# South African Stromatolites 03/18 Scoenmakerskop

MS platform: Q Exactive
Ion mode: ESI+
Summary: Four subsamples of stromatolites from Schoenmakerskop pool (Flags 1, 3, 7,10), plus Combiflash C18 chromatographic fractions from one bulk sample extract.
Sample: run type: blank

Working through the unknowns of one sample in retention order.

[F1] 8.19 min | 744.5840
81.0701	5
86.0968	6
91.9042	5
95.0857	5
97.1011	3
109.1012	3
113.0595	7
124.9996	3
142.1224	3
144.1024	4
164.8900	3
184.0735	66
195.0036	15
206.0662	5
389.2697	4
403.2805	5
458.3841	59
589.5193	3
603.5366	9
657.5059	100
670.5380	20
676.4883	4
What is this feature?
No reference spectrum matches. No confident formula. Low-mass fragments fit 95.0857 C7H11+, 86.0968 C5H12N+, 81.0701 C6H9+.

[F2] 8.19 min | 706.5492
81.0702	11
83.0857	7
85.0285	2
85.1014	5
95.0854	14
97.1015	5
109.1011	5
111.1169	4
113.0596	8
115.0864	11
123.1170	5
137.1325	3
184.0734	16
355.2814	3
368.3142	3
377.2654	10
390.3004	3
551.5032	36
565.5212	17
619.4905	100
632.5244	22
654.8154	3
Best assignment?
Ion formula probably C38H76NO10+. A better scan would help confirm this.

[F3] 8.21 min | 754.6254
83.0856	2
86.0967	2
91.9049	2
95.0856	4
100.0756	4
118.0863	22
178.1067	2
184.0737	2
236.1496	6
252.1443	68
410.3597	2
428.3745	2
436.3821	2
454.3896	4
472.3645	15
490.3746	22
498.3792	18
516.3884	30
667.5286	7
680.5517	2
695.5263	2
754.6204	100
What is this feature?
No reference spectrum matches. Formula candidates: C44H84NO8+ (88% of fragment height). Low-mass fragments fit 118.0863 C5H12NO2+, 95.0856 C7H11+.
